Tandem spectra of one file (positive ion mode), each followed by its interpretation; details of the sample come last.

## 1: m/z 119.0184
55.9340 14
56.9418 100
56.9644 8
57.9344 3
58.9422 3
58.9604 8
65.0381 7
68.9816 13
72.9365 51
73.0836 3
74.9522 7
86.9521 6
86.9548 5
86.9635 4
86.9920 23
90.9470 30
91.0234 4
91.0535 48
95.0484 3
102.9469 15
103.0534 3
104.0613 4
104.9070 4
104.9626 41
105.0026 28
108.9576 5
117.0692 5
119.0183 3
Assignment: Likely inorganic or metal-containing ion. Confidence 0.80. RT 708 s.

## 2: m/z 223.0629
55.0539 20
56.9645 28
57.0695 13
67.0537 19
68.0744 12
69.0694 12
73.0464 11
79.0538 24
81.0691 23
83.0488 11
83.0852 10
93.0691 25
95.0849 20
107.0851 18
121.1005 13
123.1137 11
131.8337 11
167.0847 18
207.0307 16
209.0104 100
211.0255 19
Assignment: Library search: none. No confident formula. By mass alone: 107.0851 C8H11+, 95.0849 C7H11+, 93.0691 C7H9+, 83.0852 C6H11+, 83.0488 C5H7O+, 81.0691 C6H9+, 79.0538 C6H7+, 69.0694 C5H9+, 67.0537 C5H7+, 57.0695 C4H9+, 55.0539 C4H7+. RT 710 s.

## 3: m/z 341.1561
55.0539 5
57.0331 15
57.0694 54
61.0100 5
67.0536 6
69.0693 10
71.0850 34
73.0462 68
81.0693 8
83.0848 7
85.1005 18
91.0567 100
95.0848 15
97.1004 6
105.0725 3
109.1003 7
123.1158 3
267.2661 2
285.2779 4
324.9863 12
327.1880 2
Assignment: Ion formula probably C15H26NaO7+. This spectrum alone may not be enough to confirm it. Much of the strong signal is not assigned to this ion. RT 710 s.

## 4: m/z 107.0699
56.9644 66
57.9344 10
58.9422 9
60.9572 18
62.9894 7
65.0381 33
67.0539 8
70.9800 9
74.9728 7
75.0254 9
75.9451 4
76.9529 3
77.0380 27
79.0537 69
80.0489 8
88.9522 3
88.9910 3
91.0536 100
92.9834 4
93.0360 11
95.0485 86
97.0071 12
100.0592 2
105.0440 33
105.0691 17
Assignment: Ion formula probably C4H11O3+. This spectrum alone may not be enough to confirm it. Much of the strong signal is not assigned to this ion. RT 711 s.

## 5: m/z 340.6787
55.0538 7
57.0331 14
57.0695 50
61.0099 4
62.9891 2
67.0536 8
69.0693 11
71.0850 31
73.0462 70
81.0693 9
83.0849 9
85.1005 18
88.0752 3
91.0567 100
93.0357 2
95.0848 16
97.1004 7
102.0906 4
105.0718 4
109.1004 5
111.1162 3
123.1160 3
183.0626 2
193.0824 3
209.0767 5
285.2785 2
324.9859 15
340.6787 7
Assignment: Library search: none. No confident formula. By mass alone: 97.1004 C7H13+, 95.0848 C7H11+, 85.1005 C6H13+, 83.0849 C6H11+, 81.0693 C6H9+, 71.0850 C5H11+, 69.0693 C5H9+, 67.0536 C5H7+, 57.0695 C4H9+, 57.0331 C3H5O+, 55.0538 C4H7+. RT 706 s.

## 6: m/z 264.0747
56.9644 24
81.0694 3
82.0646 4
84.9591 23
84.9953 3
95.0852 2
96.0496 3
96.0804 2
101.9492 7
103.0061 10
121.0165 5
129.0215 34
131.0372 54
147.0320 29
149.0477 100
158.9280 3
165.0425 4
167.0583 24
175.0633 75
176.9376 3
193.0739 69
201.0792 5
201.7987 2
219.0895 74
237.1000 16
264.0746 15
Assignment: Reads as calcium adduct ion (CaC8H18NO6+). Confidence 0.67. RT 711 s.

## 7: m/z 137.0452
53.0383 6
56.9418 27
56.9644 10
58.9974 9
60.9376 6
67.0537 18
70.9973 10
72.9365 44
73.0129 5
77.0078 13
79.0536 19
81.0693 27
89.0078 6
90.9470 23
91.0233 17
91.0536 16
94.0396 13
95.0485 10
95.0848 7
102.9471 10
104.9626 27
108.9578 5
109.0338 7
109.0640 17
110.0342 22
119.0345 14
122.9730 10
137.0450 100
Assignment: The ion is C5H5N4O+. Much of the strong signal is not assigned to this ion. RT 709 s.

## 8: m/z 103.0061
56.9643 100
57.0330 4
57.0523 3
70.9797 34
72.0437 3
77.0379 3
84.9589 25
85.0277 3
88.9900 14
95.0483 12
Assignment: Likely inorganic or metal-containing ion. Confidence 0.80. RT 707 s.

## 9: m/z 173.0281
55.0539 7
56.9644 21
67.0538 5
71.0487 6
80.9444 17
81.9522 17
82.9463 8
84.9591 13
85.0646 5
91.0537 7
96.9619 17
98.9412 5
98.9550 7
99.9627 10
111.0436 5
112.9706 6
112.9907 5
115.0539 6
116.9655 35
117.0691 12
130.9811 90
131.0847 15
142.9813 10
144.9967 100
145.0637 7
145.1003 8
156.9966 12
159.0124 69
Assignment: Likely inorganic or metal-containing ion. This scan alone may not settle the call. Confidence 0.78. RT 712 s.

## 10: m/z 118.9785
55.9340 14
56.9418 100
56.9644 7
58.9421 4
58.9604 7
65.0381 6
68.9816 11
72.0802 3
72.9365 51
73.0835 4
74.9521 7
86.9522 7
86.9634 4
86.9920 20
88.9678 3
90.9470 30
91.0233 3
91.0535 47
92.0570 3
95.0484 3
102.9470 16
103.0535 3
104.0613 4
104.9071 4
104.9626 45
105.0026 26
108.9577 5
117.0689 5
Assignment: Reads as iron adduct ion (FeC2H7O2+). Confidence 0.97. RT 710 s.

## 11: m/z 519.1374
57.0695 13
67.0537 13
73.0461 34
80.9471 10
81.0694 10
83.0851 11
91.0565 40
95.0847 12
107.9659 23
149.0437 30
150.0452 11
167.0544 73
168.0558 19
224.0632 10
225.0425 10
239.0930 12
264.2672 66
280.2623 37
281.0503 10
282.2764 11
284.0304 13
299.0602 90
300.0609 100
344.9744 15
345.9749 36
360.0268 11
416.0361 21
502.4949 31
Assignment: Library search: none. No confident formula. By mass alone: 149.0437 C5H9O5+, 95.0847 C7H11+, 83.0851 C6H11+, 81.0694 C6H9+, 67.0537 C5H7+, 57.0695 C4H9+. RT 709 s.

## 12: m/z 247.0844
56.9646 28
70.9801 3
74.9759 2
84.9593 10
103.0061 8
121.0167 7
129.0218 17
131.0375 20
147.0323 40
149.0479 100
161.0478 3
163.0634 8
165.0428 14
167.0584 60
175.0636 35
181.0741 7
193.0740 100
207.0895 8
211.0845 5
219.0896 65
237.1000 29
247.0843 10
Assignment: Reads as calcium adduct ion (CaC9H19O5+). Confidence 0.96. RT 710 s.

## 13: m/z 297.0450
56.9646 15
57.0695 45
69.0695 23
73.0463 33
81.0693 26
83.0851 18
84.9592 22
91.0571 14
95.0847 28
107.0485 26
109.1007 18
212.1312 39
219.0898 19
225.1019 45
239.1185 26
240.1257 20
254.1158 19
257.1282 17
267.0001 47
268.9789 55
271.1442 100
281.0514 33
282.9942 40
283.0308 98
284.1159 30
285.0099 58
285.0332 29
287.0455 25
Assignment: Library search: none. No confident formula. By mass alone: 95.0847 C7H11+, 83.0851 C6H11+, 81.0693 C6H9+, 69.0695 C5H9+, 57.0695 C4H9+. RT 712 s.

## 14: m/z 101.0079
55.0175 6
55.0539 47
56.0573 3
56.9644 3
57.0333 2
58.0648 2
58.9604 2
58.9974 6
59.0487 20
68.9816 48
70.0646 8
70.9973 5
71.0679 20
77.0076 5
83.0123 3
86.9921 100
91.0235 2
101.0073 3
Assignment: Reads as magnesium adduct ion (MgC2H5O3+). Confidence 0.97. RT 709 s.

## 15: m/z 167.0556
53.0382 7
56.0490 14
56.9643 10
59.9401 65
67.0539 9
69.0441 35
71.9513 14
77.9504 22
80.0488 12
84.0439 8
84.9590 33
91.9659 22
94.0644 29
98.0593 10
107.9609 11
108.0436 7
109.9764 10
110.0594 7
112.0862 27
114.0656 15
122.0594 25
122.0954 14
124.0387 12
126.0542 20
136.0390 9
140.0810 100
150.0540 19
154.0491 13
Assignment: Ion formula probably C6H7N4O2+. This scan alone may not settle the call. Much of the strong signal is not assigned to this ion. RT 710 s.

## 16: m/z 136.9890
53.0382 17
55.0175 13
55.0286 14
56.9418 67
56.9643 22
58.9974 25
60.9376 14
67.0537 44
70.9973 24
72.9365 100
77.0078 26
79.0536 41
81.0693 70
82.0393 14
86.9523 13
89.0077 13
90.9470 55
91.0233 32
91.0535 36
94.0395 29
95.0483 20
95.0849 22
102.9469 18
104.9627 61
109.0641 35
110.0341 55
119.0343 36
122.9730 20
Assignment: Reads as iron adduct ion (FeC2H9O3+). This scan alone may not settle the call. Confidence 0.95. RT 712 s.

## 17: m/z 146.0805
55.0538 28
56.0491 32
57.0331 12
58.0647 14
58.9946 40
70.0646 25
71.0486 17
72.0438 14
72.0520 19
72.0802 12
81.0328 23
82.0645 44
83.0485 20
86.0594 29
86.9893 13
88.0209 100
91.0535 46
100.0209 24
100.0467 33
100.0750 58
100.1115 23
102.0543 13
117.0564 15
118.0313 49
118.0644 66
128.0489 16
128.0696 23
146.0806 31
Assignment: Ion formula probably C6H12NO3+. RT 710 s.

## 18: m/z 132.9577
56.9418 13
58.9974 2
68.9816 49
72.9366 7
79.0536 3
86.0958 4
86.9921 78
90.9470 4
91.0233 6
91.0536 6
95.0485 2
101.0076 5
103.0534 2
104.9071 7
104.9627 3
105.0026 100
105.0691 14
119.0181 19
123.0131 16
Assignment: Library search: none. No confident formula. RT 708 s.

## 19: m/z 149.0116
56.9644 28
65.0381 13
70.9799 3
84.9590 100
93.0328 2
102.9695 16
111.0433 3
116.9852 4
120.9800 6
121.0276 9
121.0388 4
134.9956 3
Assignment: Reads as calcium adduct ion (CaC3H9O4+). This scan alone may not settle the call. Confidence 0.94. RT 708 s.

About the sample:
Source: Homo sapiens
Acquired on: Orbitrap Fusion Lumos
Preparation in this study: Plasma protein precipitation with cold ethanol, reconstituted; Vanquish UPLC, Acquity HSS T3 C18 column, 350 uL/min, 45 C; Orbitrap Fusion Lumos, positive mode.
Material: plasma (NIST RM 8231 suite)
Extract: cold ethanol protein precipitation
Method: C18 HSS T3, positive mode
Group: suite 1 material C
Title: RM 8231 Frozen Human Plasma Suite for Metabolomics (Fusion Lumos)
